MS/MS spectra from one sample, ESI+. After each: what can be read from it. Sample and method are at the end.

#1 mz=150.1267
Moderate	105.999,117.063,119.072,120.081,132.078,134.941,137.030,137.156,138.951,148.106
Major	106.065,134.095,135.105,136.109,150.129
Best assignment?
Ion formula probably C10H16N+. This scan alone may not settle the call. (p = 0.72). RT 1.7 min.
Peak formulas, by exact mass: 106.065 = C7H8N+ (loss of C3H8) | 120.081 = C8H10N+ (loss of C2H6) | 134.095 = C9H12N+ (loss of CH4) | 150.129 = C10H16N+ precursor

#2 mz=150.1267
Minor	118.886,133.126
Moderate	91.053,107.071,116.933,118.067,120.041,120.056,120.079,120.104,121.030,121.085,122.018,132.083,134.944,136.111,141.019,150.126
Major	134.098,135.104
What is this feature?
Ion formula probably C10H16N+. This scan alone may not settle the call. (p = 0.89). RT 2.7 min.
Peak formulas, by exact mass: 91.053 = C7H7+ (loss of C3H9N) | 120.079 = C8H10N+ (loss of C2H6) | 136.111 = C9H14N+ (loss of CH2) | 150.126 = C10H16N+ precursor

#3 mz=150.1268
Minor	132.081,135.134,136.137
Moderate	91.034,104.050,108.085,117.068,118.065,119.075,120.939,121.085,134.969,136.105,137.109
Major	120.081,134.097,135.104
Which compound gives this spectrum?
Ion formula probably C10H16N+. This scan alone may not settle the call. (p = 0.80). RT 3.3 min.
Peak formulas, by exact mass: 120.081 = C8H10N+ (loss of C2H6) | 134.097 = C9H12N+ (loss of CH4)

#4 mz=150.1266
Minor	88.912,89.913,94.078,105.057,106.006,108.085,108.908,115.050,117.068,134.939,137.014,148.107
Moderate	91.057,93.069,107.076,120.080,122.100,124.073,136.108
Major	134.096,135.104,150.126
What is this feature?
Ion formula probably C10H16N+. This scan alone may not settle the call. (p = 0.84). RT 3.8 min.
Peak formulas, by exact mass: 93.069 = C7H9+ (loss of C3H7N) | 120.080 = C8H10N+ (loss of C2H6) | 134.096 = C9H12N+ (loss of CH4) | 150.126 = C10H16N+ precursor

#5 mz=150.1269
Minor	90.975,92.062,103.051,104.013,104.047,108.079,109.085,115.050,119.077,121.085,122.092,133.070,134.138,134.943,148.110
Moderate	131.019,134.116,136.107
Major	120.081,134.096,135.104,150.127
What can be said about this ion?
Ion formula probably C10H16N+. This scan alone may not settle the call. (p = 0.89). RT 4.4 min.
Peak formulas, by exact mass: 120.081 = C8H10N+ (loss of C2H6) | 134.096 = C9H12N+ (loss of CH4) | 150.127 = C10H16N+ precursor

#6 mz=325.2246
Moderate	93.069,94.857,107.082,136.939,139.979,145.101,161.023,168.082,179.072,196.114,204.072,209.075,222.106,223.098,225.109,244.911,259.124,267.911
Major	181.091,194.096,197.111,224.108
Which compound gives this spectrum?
Ion formula probably C21H29N2O+. This scan alone may not settle the call. Some main peaks are unassigned, so the spectrum may be mixed. RT 4.7 min.

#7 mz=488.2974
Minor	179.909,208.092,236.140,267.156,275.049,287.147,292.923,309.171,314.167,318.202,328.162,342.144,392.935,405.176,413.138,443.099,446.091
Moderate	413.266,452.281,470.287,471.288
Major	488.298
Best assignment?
Tentatively glycocholic acid, CC(CCC(=O)NCC(=O)O)C1CCC2C3C(O)CC4CC(O)CCC4(C)C3CC(O)C12C or a related isomer (C26H43NO6, [M+Na]+). Class: Steroids and steroid derivatives. (p = 0.58). RT 4.7 min.
Peak formulas, by exact mass: 208.092 = C9H15NNaO3+ | 236.140 = C15H19NNa+ | 275.049 = C12H12NaO6+ | 309.171 = C17H25O5+ | 413.266 = C24H38NaO4+ (loss of C2H5NO2) | 470.287 = C26H41NNaO5+ (loss of H2O) | 488.298 = C26H43NNaO6+ precursor

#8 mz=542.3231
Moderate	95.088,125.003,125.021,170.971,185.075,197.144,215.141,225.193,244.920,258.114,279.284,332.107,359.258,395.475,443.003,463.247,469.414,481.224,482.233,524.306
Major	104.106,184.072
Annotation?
Tentatively the lipid LPC 20:5 (C28H48NO7P, [M+H]+). (p = 0.58). RT 5.8 min.
Peak formulas, by exact mass: 104.106 = C5H14NO+ | 125.021 = C6H5O3+ | 184.072 = C5H15NO4P+ | 215.141 = C15H19O+ | 258.114 = C15H16NO3+ | 359.258 = C23H35O3+ | 524.306 = C28H47NO6P+ (loss of H2O)

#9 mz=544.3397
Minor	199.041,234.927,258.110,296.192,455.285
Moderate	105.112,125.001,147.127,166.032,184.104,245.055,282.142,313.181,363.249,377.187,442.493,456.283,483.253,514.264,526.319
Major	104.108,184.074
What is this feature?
Tentatively the lipid LPC 20:4 (C28H50NO7P, [M+H]+). (p = 0.58). RT 6.1 min.
Peak formulas, by exact mass: 104.108 = C5H14NO+ | 125.001 = C2H6O4P+ | 245.055 = C10H14O5P+ | 363.249 = C22H35O4+ | 456.283 = C24H43NO5P+ (loss of C4H8O2)

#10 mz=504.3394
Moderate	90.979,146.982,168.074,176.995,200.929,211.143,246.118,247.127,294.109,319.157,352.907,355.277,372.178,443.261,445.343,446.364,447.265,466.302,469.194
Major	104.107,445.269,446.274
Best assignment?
Tentatively the lipid LPC O-16:0 (C24H52NO6P, [M+Na]+). (p = 0.58). RT 6.4 min.
Peak formulas, by exact mass: 104.107 = C5H14NO+ | 294.109 = C9H22NNaO6P+ | 445.269 = C21H43NaO6P+ (loss of C3H9N) | 445.343 = C23H51NaO4P+ (loss of CHNO2)

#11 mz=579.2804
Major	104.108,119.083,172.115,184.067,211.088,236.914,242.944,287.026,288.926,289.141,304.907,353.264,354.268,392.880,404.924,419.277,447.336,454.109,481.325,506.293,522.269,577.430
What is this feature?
Composition C25H48NaO11S+; not identified further. This scan alone may not settle the call. RT 6.4 min.

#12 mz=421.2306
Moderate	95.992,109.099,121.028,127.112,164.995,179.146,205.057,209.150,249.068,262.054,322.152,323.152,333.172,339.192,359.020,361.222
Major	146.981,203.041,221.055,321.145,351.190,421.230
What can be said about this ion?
[M+Na]+ of C18H39O7P; best candidate, uncertain: Tri(butoxyethyl)phosphate, CCCCOCCOP(=O)(OCCOCCCC)OCCOCCCC. Class: Organic phosphoric acids and derivatives. (p = 0.61). RT 6.6 min.
Structure candidates for C18H39O7P [M+Na]+, most likely first: Tri(butoxyethyl)phosphate, CCCCOCCOP(=O)(OCCOCCCC)OCCOCCCC, p=0.65 | other, p=0.35
Peak formulas, by exact mass: 121.028 = C7H5O2+ | 127.112 = C8H15O+ | 146.981 = C2H5NaO4P+ | 205.057 = C6H15NaO4P+ | 209.150 = C11H22NaO2+ | 321.145 = C12H27NaO6P+ | 339.192 = C15H32O6P+ (loss of C3H7NaO) | 421.230 = C18H39NaO7P+ precursor

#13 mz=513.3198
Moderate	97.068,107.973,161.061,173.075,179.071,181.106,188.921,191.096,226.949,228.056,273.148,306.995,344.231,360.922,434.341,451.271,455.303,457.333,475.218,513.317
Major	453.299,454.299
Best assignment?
Ion formula probably C29H46NaO6+. This scan alone may not settle the call. (p = 0.78). RT 6.6 min.
Peak formulas, by exact mass: 161.061 = C10H9O2+ | 179.071 = C10H11O3+ | 181.106 = C7H17O5+ | 513.317 = C29H46NaO6+ precursor

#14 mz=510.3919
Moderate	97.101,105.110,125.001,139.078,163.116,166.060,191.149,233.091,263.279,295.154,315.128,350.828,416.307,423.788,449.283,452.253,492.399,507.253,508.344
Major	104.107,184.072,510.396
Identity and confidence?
Likely formula C26H56NO6P ([M+H]+, ion C26H57NO6P+). Class: Glycerophospholipids. (p = 0.80). RT 7.0 min.
Peak formulas, by exact mass: 97.101 = C7H13+ | 104.107 = C5H14NO+ | 125.001 = C2H6O4P+ | 184.072 = C5H15NO4P+ | 233.091 = C10H18O4P+ | 510.396 = C26H57NO6P+ precursor

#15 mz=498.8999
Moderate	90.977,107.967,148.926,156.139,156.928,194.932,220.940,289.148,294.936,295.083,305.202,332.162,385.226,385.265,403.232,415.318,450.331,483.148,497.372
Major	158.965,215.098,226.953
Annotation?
Reads as inorganic or metal-containing ion. This scan alone may not settle the call. (p = 0.75). RT 8.5 min.

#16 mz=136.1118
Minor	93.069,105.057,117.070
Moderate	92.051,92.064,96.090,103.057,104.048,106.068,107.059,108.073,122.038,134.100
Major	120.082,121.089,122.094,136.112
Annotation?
Ion formula probably C9H14N+. This scan alone may not settle the call. (p = 0.87). RT 8.6 min.
Peak formulas, by exact mass: 92.051 = C6H6N+ (loss of C3H8) | 93.069 = C7H9+ (loss of C2H5N) | 120.082 = C8H10N+ (loss of CH4) | 136.112 = C9H14N+ precursor

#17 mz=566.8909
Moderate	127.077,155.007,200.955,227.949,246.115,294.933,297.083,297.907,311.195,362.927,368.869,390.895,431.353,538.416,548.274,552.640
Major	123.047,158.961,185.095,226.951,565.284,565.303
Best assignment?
Probably not a sample metabolite as such: salt cluster ion, C8O8F12Na5+. This scan alone may not settle the call. (p = 0.84). RT 8.6 min.

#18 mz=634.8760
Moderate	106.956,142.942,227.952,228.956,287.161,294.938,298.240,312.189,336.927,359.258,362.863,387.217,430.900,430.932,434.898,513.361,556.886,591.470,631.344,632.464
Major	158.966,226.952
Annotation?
Reads as inorganic or metal-containing ion. This scan alone may not settle the call. (p = 0.78). RT 9.1 min.

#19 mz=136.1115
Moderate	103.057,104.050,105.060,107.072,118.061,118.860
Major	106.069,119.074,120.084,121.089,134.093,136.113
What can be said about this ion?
Ion formula probably C9H14N+. This scan alone may not settle the call. RT 9.1 min.

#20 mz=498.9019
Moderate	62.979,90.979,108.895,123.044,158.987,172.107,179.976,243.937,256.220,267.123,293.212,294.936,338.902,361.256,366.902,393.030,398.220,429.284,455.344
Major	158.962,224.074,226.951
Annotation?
Reads as inorganic or metal-containing ion. This scan alone may not settle the call. (p = 0.77). RT 9.2 min.

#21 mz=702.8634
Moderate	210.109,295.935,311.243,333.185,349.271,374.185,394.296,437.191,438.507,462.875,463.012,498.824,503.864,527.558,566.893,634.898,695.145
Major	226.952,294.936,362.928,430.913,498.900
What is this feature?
Probably not a sample metabolite as such: salt cluster ion, C7H14O21P2Na9+. This scan alone may not settle the call. (p = 0.73). RT 9.2 min.

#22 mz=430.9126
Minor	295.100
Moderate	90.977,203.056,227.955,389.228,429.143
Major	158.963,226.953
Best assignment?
Probably not a sample metabolite as such: salt cluster ion, C6H6O12Na7+. (p = 0.84). RT 9.3 min.

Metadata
Species named by the depositors: Scleractinia
MS platform: maXis
Preparation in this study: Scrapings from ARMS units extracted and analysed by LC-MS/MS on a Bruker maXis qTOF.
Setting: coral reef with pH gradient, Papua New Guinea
Material: ARMS unit scrapings
Method: maXis qTOF LC-MS
Study: Papua New Guinea pH gradient ARMS
